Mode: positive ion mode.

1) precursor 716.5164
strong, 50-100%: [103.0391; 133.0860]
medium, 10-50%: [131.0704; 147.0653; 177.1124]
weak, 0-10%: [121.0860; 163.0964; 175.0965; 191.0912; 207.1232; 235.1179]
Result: C35H74NO13+; most likely C35H70O13 as [M+NH4]+. No structure assigned. Likely class: Carboxylic acids and derivatives. It comes off at 8.0 min.
Chance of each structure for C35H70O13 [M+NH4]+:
- CCCCCCCCCCCCCOCCOCCOCCOCCOCCOCCOCCOCCOCCOCCOCC(=O)O (0.34)
- CCCCCCCCCCCCCOC(=O)COCCOCCOCCOCCOCCOCCOCCOCCOCCOCCO (in silico) (0.04)
- CCCCCCCCCOCCOCCOCCOCCOCCOCCOCCOCCOCCOCCOCC(=O)OC(C)(C)C (in silico) (0.03)
- other (0.59)
Fragment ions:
- 103.0391 C4H7O3+
- 121.0860 C5H13O3+
- 131.0704 C6H11O3+
- 133.0860 C6H13O3+
- 147.0653 C6H11O4+
- 163.0964 C7H15O4+
- 175.0965 C8H15O4+
- 177.1124 C8H17O4+
- 191.0912 C8H15O5+
- 207.1232 C9H19O5+
- 235.1179 C10H19O6+

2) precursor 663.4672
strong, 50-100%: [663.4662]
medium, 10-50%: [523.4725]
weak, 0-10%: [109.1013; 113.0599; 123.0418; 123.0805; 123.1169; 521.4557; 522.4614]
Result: Best ion formula, uncertain: C33H68NaO11+. Another ion of the same compound would help confirm this. It comes off at 8.0 min.

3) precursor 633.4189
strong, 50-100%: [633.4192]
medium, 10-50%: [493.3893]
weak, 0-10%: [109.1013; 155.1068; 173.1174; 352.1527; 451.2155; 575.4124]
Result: C31H62NaO11+; most likely C31H62O11 as [M+Na]+. No structure assigned. Likely class: Carboxylic acids and derivatives. Another ion of the same compound would help confirm this. It comes off at 8.0 min.
Fragment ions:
- 109.1013 C8H13+
- 155.1068 C9H15O2+
- 173.1174 C9H17O3+
- 451.2155 C18H36NaO11+
- 493.3893 C30H53O5+
- 575.4124 C29H60NaO9+ loss of C2H2O2
- 633.4192 C31H62NaO11+ precursor

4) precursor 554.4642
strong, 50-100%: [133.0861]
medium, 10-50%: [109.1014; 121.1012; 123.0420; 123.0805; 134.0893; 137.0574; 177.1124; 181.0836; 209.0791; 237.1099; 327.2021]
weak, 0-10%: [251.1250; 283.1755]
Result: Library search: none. No confident formula. Low-mass fragments fit 133.0861 C6H13O3+, 123.0805 C8H11O+, 121.1012 C9H13+, 109.1014 C8H13+. Commonly read as 133.0861 (polyethylene glycol unit), though other structures fit. It comes off at 8.1 min.

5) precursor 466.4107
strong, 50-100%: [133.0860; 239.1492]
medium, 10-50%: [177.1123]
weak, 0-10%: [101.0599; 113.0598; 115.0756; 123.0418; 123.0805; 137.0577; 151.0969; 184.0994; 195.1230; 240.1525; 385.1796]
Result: Best ion formula, uncertain: C25H56NO6+. It comes off at 8.1 min.
Chance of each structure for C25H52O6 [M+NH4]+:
- CCCCCCCCCCCCCCCOCCOCCOCCOCCOCCO (0.22)
- CCCCCCCCCCCCCC(C)OCCOCCOCCOCCOCCO (in silico) (0.03)
- other (0.75)
Fragment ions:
- 101.0599 C5H9O2+
- 113.0598 C6H9O2+
- 115.0756 C6H11O2+
- 123.0805 C8H11O+
- 151.0969 C6H15O4+
- 195.1230 C8H19O5+
- 239.1492 C10H23O6+

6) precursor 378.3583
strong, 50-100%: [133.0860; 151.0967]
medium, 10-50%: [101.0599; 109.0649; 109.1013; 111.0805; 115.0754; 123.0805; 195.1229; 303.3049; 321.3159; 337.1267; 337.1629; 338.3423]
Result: Tentatively 2-[2-(2-pentadecoxyethoxy)ethoxy]ethanol, CCCCCCCCCCCCCCCOCCOCCOCCO or a related isomer (C21H44O4, [M+NH4]+). It comes off at 8.1 min.
Chance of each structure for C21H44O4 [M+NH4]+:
- 2-[2-(2-pentadecoxyethoxy)ethoxy]ethanol, CCCCCCCCCCCCCCCOCCOCCOCCO (0.54)
- other (0.46)
Fragment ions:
- 101.0599 C5H9O2+
- 109.0649 C7H9O+
- 109.1013 C8H13+
- 111.0805 C7H11O+
- 115.0754 C6H11O2+
- 123.0805 C8H11O+
- 151.0967 C6H15O4+

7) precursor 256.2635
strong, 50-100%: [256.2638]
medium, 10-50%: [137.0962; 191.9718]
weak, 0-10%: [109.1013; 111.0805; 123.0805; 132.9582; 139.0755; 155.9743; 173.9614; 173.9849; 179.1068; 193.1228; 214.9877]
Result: Best ion formula, uncertain: C16H34NO+. Possibly formed in the source. It comes off at 8.2 min.

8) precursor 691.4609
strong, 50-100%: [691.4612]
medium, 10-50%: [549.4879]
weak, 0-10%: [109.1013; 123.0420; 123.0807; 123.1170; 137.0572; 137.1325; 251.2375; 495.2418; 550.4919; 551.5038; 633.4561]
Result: C34H68NaO12+; most likely C34H68O12 as [M+Na]+. No structure assigned. Another ion of the same compound would help confirm this. It comes off at 8.2 min.
Fragment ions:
- 109.1013 C8H13+
- 123.0420 C5H8NaO2+
- 123.0807 C8H11O+
- 123.1170 C9H15+
- 137.0572 C6H10NaO2+
- 137.1325 C10H17+
- 251.2375 C17H31O+
- 495.2418 C20H40NaO12+
- 691.4612 C34H68NaO12+ precursor

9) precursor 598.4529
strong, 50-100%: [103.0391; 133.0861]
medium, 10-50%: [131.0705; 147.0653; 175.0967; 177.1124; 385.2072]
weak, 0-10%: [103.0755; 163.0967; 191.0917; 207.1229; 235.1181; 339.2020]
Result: C30H64NO10+; most likely C30H60O10 as [M+NH4]+. No structure assigned. It comes off at 8.2 min.
Chance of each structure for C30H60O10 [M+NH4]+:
- CCCCCCCCCCCCCCOCCOCCOCCOCCOCCOCCOCCOCC(=O)O (0.13)
- CCCCCCCCCCCCCCOC(=O)COCCOCCOCCOCCOCCOCCOCCO (in silico) (0.06)
- CCCCCCCCCCOCCOCCOCCOCCOCCOCCOCCOCC(=O)OC(C)(C)C (0.05)
- other (0.76)
Fragment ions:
- 103.0391 C4H7O3+
- 103.0755 C5H11O2+
- 131.0705 C6H11O3+
- 133.0861 C6H13O3+
- 147.0653 C6H11O4+
- 163.0967 C7H15O4+
- 175.0967 C8H15O4+
- 177.1124 C8H17O4+
- 191.0917 C8H15O5+
- 207.1229 C9H19O5+
- 235.1181 C10H19O6+
- 339.2020 C15H31O8+
- 385.2072 C16H33O10+

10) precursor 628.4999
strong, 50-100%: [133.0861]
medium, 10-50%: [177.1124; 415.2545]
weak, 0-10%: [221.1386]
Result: Tentatively CCCCCCCCCCCCCCOCCOCCOCCOCCOCCOCCOCCOCCOCCO or a related isomer (C32H66O10, [M+NH4]+). Likely class: Organooxygen compounds. It comes off at 8.2 min.
Chance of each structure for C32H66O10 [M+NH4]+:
- CCCCCCCCCCCCCCOCCOCCOCCOCCOCCOCCOCCOCCOCCO (0.52)
- other (0.48)
Fragment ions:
- 133.0861 C6H13O3+
- 177.1124 C8H17O4+
- 221.1386 C10H21O5+
- 415.2545 C18H39O10+

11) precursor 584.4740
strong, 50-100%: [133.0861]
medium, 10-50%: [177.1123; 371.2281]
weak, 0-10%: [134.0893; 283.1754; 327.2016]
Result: Best ion formula, uncertain: C30H66NO9+. Likely class: Organooxygen compounds. It comes off at 8.2 min.
Chance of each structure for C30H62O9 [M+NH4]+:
- CCCCCCCCCCCCCCOCCOCCOCCOCCOCCOCCOCCOCCO (0.47)
- other (0.53)
Fragment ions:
- 133.0861 C6H13O3+
- 177.1123 C8H17O4+
- 283.1754 C12H27O7+
- 327.2016 C14H31O8+
- 371.2281 C16H35O9+

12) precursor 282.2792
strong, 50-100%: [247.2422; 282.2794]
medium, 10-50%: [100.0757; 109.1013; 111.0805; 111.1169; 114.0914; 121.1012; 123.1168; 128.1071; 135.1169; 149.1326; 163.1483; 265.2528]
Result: A weak lead: FA 18:1 amide, C18H35NO, [M+H]+. It comes off at 8.2 min.
Fragment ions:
- 100.0757 C5H10NO+
- 109.1013 C8H13+
- 111.0805 C7H11O+
- 111.1169 C8H15+
- 114.0914 C6H12NO+
- 121.1012 C9H13+
- 123.1168 C9H15+
- 128.1071 C7H14NO+
- 135.1169 C10H15+
- 149.1326 C11H17+
- 247.2422 C18H31+ loss of H2O + NH3
- 265.2528 C18H33O+ loss of NH3
- 282.2794 C18H36NO+ precursor

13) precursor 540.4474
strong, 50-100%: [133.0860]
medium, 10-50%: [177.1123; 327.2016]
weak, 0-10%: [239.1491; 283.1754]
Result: Tentatively CCCCCCCCCCCCCCOCCOCCOCCOCCOCCOCCOCCO or a related isomer (C28H58O8, [M+NH4]+). Likely class: Organooxygen compounds. It comes off at 8.3 min.
Chance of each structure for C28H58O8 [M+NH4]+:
- CCCCCCCCCCCCCCOCCOCCOCCOCCOCCOCCOCCO (0.51)
- CCCCCCCCCCCCC(C)OCCOCCOCCOCCOCCOCCOCCO (in silico) (0.03)
- other (0.46)
Fragment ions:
- 239.1491 C10H23O6+
- 283.1754 C12H27O7+
- 327.2016 C14H31O8+

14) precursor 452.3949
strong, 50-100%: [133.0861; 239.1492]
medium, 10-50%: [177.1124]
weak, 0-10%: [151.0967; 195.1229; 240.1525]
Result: C24H54NO6+; most likely C24H50O6 as [M+NH4]+. No structure assigned. Likely class: Organooxygen compounds. It comes off at 8.3 min.
Chance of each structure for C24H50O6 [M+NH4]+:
- CCCCCCCCCCCCCCOCCOCCOCCOCCOCCO (0.30)
- CCCCCCCCCCCCC(C)OCCOCCOCCOCCOCCO (in silico) (0.05)
- other (0.65)
Fragment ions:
- 151.0967 C6H15O4+
- 195.1229 C8H19O5+
- 239.1492 C10H23O6+

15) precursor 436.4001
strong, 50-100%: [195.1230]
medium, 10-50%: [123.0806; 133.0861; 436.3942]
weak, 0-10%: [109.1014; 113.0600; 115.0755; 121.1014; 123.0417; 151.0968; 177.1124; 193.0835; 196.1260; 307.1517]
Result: Tentatively 2-[2-[2-(2-hexadecoxyethoxy)ethoxy]ethoxy]ethanol, CCCCCCCCCCCCCCCCOCCOCCOCCOCCO or a related isomer (C24H50O5, [M+NH4]+). Likely class: Organooxygen compounds. It comes off at 8.3 min.
Chance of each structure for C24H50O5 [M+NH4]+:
- 2-[2-[2-(2-hexadecoxyethoxy)ethoxy]ethoxy]ethanol, CCCCCCCCCCCCCCCCOCCOCCOCCOCCO (0.67)
- other (0.33)
Fragment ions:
- 109.1014 C8H13+
- 113.0600 C6H9O2+
- 115.0755 C6H11O2+
- 121.1014 C9H13+
- 123.0806 C8H11O+
- 151.0968 C6H15O4+
- 195.1230 C8H19O5+

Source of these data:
Sample origin: Pseudomonas sp. GV054
Acquired on: Q Exactive
Extract: methanol-water (1:1)
Material: culture supernatant
Medium: R2A
Method: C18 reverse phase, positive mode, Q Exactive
Strain: Pseudomonas sp. GV054
Dataset: Populus trees 153 microbial isolates
MassIVE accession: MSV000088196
